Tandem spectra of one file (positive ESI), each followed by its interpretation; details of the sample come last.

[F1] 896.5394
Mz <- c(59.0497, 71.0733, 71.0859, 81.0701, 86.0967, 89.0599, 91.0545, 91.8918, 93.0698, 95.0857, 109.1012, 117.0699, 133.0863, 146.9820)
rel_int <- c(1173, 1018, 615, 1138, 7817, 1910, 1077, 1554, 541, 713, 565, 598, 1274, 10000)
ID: Fragments with one fitting formula: 133.0863 C6H13O3+, 89.0599 C4H9O2+, 86.0967 C5H12N+, 81.0701 C6H9+, 59.0497 C3H7O+. RT = 6.7 min

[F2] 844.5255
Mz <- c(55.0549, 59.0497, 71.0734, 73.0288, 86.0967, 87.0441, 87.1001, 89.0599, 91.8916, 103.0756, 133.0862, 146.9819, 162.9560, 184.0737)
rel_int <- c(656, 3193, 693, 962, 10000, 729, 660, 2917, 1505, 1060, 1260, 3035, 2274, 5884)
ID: Fragments with one fitting formula: 133.0862 C6H13O3+, 103.0756 C5H11O2+, 89.0599 C4H9O2+, 86.0967 C5H12N+, 59.0497 C3H7O+. RT = 6.7 min

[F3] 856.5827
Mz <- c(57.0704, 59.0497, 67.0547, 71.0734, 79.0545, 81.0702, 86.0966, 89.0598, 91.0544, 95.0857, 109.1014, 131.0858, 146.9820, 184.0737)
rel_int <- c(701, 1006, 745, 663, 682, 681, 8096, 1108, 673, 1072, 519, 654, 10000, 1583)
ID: Likely the lipid PC 40:6 (C48H84NO8P, [M+Na]+). Confidence 0.90. RT = 6.9 min

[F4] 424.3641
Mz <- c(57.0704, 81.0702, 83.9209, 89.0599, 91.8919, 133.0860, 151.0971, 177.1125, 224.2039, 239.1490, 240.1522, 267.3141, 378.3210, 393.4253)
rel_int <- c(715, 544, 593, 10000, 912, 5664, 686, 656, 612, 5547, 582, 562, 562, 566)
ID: [M+NH4]+ of C22H46O6; probably Laureth-5, CCCCCCCCCCCCOCCOCCOCCOCCOCCO or a near isomer. Confidence 0.75. RT = 6.9 min.
Chance of each structure for C22H46O6 [M+NH4]+: Laureth-5, CCCCCCCCCCCCOCCOCCOCCOCCOCCO, p=0.47; CCCCCCCCCCC(C)OCCOCCOCCOCCOCCO, p=0.17; CCCCCCCCCC(CC)OCCOCCOCCOCCOCCO, p=0.09; CCCCCCCC(CCCC)OCCOCCOCCOCCOCCO, p=0.04; something else, p=0.23

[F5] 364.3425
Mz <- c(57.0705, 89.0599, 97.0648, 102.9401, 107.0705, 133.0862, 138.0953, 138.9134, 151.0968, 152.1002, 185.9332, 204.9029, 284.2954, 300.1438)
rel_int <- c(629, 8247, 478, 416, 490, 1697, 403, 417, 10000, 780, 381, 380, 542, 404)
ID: [M+NH4]+ of C20H42O4; a weak lead is 2-[2-(2-tetradecoxyethoxy)ethoxy]ethanol, CCCCCCCCCCCCCCOCCOCCOCCO or something close to it. Confidence 0.50. RT = 6.9 min.
Chance of each structure for C20H42O4 [M+NH4]+: 2-[2-(2-tetradecoxyethoxy)ethoxy]ethanol, CCCCCCCCCCCCCCOCCOCCOCCO, p=0.50; 2-[2-(2-tetradecan-2-yloxyethoxy)ethoxy]ethanol, CCCCCCCCCCCCC(C)OCCOCCOCCO, p=0.05; something else, p=0.45

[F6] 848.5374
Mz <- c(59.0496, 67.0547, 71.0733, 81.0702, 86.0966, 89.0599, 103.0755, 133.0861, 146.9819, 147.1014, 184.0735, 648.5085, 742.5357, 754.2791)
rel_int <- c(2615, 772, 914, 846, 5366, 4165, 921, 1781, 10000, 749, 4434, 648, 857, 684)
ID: Fragments with one fitting formula: 133.0861 C6H13O3+, 103.0755 C5H11O2+, 89.0599 C4H9O2+, 86.0966 C5H12N+, 59.0496 C3H7O+. RT = 6.9 min

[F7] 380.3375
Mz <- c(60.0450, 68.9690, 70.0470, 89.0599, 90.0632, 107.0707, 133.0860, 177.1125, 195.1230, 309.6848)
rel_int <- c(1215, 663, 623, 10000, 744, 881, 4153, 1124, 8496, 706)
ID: [M+NH4]+ of C20H42O5; a weak lead is 3,6,9,12-Tetraoxatetracosan-1-ol, CCCCCCCCCCCCOCCOCCOCCOCCO or something close to it. Confidence 0.68. RT = 7.0 min.
Chance of each structure for C20H42O5 [M+NH4]+: 3,6,9,12-Tetraoxatetracosan-1-ol, CCCCCCCCCCCCOCCOCCOCCOCCO, p=0.68; 2-[2-[2-(2-dodecan-2-yloxyethoxy)ethoxy]ethoxy]ethanol, CCCCCCCCCCC(C)OCCOCCOCCOCCO, p=0.09; 2-[2-[2-(2-dodecan-3-yloxyethoxy)ethoxy]ethoxy]ethanol, CCCCCCCCCC(CC)OCCOCCOCCOCCO, p=0.06; something else, p=0.17

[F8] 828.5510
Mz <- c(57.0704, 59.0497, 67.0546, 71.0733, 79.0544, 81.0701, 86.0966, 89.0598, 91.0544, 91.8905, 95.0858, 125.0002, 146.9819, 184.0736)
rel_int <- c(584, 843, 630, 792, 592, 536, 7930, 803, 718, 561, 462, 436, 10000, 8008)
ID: Fragments: 146.9819 C2H5NaO4P+, 86.0966 C5H12N+. Likely the lipid PC 38:6 (C46H80NO8P, [M+Na]+). Confidence 0.80. RT = 7.0 min

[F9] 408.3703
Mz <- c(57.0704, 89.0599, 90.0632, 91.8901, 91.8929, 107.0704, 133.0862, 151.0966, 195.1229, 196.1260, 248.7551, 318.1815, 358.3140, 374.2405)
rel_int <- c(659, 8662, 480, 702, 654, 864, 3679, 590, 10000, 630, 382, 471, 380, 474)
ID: [M+NH4]+ of C22H46O5; a weak lead is 2-[2-[2-(2-tetradecoxyethoxy)ethoxy]ethoxy]ethanol, CCCCCCCCCCCCCCOCCOCCOCCOCCO or something close to it. Confidence 0.62. RT = 7.0 min.
Chance of each structure for C22H46O5 [M+NH4]+: 2-[2-[2-(2-tetradecoxyethoxy)ethoxy]ethoxy]ethanol, CCCCCCCCCCCCCCOCCOCCOCCOCCO, p=0.62; something else, p=0.38

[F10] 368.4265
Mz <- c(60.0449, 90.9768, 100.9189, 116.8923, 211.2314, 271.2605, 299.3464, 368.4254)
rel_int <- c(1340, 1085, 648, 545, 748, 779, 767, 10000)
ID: Ion formula probably C25H54N+. This scan alone may not settle the call. RT = 7.0 min

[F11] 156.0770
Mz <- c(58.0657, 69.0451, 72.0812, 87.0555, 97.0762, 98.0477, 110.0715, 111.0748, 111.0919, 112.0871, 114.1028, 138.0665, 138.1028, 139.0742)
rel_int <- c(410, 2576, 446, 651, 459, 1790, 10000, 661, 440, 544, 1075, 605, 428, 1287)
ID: Fragment formulas: 138.0665 C6H8N3O+, 112.0871 C5H10N3+, 110.0715 C5H8N3+, 97.0762 C5H9N2+, 87.0555 C3H7N2O+, 69.0451 C3H5N2+. Likely histidine, NC(Cc1c[nH]cn1)C(=O)O (C6H9N3O2, [M+H]+). Confidence 0.76. RT = 7.1 min.
Chance of each structure for C6H9N3O2 [M+H]+: histidine, NC(Cc1c[nH]cn1)C(=O)O, p=0.76; something else, p=0.24

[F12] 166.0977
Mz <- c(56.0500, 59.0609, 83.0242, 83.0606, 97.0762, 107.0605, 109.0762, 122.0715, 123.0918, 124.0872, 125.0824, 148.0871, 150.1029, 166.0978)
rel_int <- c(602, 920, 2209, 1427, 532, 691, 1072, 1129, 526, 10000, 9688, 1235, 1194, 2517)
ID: Fragment formulas: 124.0872 C6H10N3+, 83.0242 C3H3N2O+. Ion C8H12N3O+, likely [M+H]+ of C8H11N3O; structure open. Confidence 0.87. RT = 7.1 min.
Chance of each structure for C8H11N3O [M+H]+: N-(2,5-dimethylpyrimidin-4-yl)acetamide, CC(=O)Nc1nc(C)ncc1C (in silico), p=0.09; CC(=O)Nc1cnc(C)nc1C (in silico), p=0.04; CC(=O)Nc1nc(C)cnc1C (in silico), p=0.04; something else, p=0.83

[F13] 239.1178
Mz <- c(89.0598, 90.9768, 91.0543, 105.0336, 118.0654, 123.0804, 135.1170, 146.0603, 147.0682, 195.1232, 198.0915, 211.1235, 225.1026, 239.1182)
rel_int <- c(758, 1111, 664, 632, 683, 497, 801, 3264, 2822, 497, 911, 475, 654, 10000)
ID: Ion C15H15N2O+, likely [M+H]+ of C15H14N2O; structure open. This scan alone may not settle the call. Confidence 0.77. RT = 7.1 min

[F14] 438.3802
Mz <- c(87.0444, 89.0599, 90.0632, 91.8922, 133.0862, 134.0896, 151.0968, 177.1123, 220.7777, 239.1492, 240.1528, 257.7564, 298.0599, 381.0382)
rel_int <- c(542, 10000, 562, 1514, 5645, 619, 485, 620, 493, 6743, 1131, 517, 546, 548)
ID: Ion C23H52NO6+, likely [M+NH4]+ of C23H48O6; structure open. This scan alone may not settle the call. Confidence 0.92. RT = 7.1 min.
Chance of each structure for C23H48O6 [M+NH4]+: 2-[2-[2-[2-(2-tridecoxyethoxy)ethoxy]ethoxy]ethoxy]ethanol, CCCCCCCCCCCCCOCCOCCOCCOCCOCCO, p=0.30; something else, p=0.70

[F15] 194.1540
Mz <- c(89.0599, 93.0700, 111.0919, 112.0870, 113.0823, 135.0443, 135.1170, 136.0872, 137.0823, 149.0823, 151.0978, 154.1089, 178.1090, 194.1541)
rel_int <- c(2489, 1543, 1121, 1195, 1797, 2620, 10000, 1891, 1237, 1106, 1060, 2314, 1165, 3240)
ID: Ion formula C12H20NO+; adduct and structure open. This scan alone may not settle the call. RT = 7.1 min

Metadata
Species: Mus musculus
MS platform: Q Exactive
Material: serum
Method: C18 positive mode DDA Q Exactive
Study: Maternal Infant Mouse Antibiotics
